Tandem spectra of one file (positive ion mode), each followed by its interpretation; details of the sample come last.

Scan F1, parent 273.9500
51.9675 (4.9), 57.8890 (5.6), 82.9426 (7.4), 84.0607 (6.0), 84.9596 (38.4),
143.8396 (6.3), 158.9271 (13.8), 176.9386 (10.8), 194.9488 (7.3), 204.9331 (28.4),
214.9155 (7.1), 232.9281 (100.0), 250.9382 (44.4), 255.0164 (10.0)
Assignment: Reads as inorganic or metal-containing ion. RT 78 s.

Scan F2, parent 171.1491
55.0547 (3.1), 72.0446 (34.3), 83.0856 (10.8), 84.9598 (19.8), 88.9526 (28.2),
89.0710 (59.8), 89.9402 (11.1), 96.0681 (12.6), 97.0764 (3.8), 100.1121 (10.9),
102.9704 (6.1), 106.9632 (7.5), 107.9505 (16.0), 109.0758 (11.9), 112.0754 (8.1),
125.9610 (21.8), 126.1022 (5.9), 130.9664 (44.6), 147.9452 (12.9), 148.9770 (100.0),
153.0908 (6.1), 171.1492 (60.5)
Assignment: Ion C9H19N2O+, likely [M+H]+ of C9H18N2O; structure open. Much of the strong signal is not assigned to this ion. RT 78 s.

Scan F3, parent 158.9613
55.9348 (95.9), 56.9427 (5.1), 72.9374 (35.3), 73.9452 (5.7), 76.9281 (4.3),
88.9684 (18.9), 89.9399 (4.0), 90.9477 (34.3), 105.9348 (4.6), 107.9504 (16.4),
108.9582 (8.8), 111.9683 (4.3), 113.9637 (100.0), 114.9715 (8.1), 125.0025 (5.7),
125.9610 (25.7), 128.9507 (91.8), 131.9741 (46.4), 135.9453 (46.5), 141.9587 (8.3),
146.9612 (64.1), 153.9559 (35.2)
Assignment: Reads as inorganic or metal-containing ion. RT 78 s.

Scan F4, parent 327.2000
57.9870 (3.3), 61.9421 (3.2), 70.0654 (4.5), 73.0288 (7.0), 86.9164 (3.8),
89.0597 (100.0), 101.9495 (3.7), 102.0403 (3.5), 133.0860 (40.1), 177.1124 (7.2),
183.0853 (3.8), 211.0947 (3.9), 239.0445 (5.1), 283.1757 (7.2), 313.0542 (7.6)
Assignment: Likely heptaethylene glycol, OCCOCCOCCOCCOCCOCCOCCO (C14H30O8, [M+H]+). Likely class: Organooxygen compounds. RT 79 s.
Assigned peaks: m/z 283.1757 C12H27O7+ (C2H4O lost) | m/z 177.1124 C8H17O4+ (piece *CCOCCOCCOCCO) | m/z 133.0860 C6H13O3+ (piece *CCOCCOCCO) | m/z 89.0597 C4H9O2+ (piece *CCOCCO) | m/z 73.0288 C3H5O2+
Chance of each structure for C14H30O8 [M+H]+: heptaethylene glycol, OCCOCCOCCOCCOCCOCCOCCO 0.72 | none of these 0.28

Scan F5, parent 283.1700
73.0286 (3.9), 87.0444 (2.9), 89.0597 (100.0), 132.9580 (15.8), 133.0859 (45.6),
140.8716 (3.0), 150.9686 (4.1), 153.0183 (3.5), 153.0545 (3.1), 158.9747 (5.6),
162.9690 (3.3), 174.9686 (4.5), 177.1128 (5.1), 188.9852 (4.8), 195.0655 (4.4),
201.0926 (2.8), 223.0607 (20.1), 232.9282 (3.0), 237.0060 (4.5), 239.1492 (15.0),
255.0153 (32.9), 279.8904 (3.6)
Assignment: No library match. No formula scored well. Small ions: 133.0859 C6H13O3+, 89.0597 C4H9O2+. Possible markers: 133.0859 (polyethylene glycol unit), 89.0597 (polyethylene glycol unit). RT 80 s.

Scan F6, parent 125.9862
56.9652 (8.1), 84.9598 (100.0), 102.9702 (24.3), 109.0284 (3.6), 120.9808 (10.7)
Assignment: Reads as calcium adduct ion (CaC3H4NO2+). RT 81 s.

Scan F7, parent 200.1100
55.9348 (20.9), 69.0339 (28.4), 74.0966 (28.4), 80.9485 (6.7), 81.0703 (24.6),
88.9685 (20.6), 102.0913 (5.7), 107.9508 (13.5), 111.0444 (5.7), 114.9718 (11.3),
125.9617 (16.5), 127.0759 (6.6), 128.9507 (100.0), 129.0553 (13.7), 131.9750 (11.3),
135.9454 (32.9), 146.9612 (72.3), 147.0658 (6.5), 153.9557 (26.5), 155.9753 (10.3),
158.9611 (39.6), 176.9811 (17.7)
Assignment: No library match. No formula scored well. Small ions: 102.0913 C5H12NO+, 81.0703 C6H9+, 74.0966 C4H12N+, 69.0339 C4H5O+. RT 81 s.

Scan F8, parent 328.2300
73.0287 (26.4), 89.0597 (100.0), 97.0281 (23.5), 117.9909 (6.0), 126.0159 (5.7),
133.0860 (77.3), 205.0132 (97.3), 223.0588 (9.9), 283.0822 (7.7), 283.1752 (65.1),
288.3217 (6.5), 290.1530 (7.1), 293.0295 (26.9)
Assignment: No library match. No formula scored well. Small ions: 89.0597 C4H9O2+, 73.0287 C3H5O2+. Possible markers: 89.0597 (polyethylene glycol unit). RT 83 s.

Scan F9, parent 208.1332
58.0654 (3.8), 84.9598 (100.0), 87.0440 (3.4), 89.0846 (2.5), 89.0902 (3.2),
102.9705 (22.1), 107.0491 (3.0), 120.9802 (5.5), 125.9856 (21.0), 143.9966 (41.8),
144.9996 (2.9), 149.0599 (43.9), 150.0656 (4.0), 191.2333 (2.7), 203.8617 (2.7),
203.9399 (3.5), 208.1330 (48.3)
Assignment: Ion formula probably C12H18NO2+. Much of the strong signal is not assigned to this ion. RT 83 s.

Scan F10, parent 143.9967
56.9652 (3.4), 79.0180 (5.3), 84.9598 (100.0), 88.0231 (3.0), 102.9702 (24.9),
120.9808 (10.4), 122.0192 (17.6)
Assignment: Reads as inorganic or metal-containing ion. RT 83 s.

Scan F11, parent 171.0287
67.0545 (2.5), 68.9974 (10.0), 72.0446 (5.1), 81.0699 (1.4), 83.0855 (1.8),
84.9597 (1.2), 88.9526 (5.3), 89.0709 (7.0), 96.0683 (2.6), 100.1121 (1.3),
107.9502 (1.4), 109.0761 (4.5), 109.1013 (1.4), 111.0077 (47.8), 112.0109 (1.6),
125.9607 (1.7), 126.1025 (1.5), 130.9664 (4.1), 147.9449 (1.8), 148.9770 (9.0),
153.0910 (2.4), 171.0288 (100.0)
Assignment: Ion C7H7O5+, likely [M+H]+ of C7H6O5; structure open. RT 84 s.
Assigned peaks: m/z 171.0288 C7H7O5+ (precursor) | m/z 111.0077 C5H3O3+ (C2H4O2 lost) | m/z 68.9974 C3HO2+ (C4H6O3 lost)
Chance of each structure for C7H6O5 [M+H]+: COC(=O)c1cc(O)cc(=O)o1 (in silico) 0.19 | none of these 0.81

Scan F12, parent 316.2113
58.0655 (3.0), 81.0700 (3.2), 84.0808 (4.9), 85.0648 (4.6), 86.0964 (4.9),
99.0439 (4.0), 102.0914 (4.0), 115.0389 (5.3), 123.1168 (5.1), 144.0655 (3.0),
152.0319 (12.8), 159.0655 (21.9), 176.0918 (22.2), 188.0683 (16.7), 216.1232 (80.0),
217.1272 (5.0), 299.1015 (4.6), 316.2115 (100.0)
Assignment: [M+H]+ of C16H29NO5; best candidate, uncertain: COC(=O)CCC(=O)OCCN1C(C)(C)CC(O)CC1(C)C. RT 85 s.
Assigned peaks: m/z 316.2115 C16H30NO5+ (precursor) | m/z 216.1232 C10H18NO4+ (C6H12O lost) | m/z 176.0918 C7H14NO4+ (C9H16O lost) | m/z 159.0655 C7H11O4+ (C9H19NO lost) | m/z 123.1168 C9H15+ (C7H15NO5 lost) | m/z 115.0389 C5H7O3+ | m/z 102.0914 C5H12NO+ | m/z 99.0439 C5H7O2+ | m/z 86.0964 C5H12N+ | m/z 85.0648 C5H9O+ | m/z 84.0808 C5H10N+ | m/z 81.0700 C6H9+
Chance of each structure for C16H29NO5 [M+H]+: COC(=O)CCC(=O)OCCN1C(C)(C)CC(O)CC1(C)C 0.63 | C=C(CC(=O)OC)OOCCN1C(C)(C)CC(O)CC1(C)C 0.06 | COC(=O)CCC(=O)OCCN1C(C)(C)CCC(O)C1(C)C 0.03 | none of these 0.28

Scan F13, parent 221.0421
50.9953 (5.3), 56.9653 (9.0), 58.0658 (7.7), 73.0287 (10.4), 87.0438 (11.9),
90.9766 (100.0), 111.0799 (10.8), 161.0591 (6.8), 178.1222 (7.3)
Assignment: Ion formula probably C6H14KO6+. This ion alone may not settle the call. Much of the strong signal is not assigned to this ion. RT 86 s.

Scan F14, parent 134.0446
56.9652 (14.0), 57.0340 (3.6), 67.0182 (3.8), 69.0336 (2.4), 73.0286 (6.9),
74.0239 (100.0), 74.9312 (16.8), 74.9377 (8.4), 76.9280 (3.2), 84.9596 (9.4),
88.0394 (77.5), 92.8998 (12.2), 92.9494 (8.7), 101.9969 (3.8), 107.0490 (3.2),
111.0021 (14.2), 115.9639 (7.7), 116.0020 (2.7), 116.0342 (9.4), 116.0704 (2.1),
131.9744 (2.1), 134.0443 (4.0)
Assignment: Likely Aspartic acid, NC(CC(=O)O)C(=O)O (C4H7NO4, [M+H]+). Likely class: Carboxylic acids and derivatives. RT 87 s.
Assigned peaks: m/z 134.0443 C4H8NO4+ (precursor) | m/z 116.0342 C4H6NO3+ (H2O lost) | m/z 88.0394 C3H6NO2+ (CH2O2 lost) | m/z 74.0239 C2H4NO2+ (C2H4O2 lost) | m/z 73.0286 C3H5O2+ (CH3NO2 lost)
Chance of each structure for C4H7NO4 [M+H]+: Aspartic acid, NC(CC(=O)O)C(=O)O 0.74 | none of these 0.26

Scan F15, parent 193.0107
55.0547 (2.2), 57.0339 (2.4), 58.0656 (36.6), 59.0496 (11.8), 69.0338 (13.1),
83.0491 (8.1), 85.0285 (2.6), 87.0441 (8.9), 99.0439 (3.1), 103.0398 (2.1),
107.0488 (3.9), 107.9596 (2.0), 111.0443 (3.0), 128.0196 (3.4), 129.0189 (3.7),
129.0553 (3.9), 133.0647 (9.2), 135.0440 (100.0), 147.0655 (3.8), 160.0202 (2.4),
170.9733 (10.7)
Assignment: The ion is C7H6NaO5+. This ion alone may not settle the call. Much of the strong signal is not assigned to this ion. RT 88 s.

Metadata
Source given for the study: environmental samples
Mass spectrometer: Q Exactive
Study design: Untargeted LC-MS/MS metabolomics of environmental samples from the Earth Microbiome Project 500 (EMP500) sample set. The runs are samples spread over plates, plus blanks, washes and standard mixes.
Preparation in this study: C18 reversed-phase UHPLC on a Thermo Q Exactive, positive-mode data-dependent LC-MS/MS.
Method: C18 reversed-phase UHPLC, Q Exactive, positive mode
Dataset: EMP 500 Metabolomics
Keywords: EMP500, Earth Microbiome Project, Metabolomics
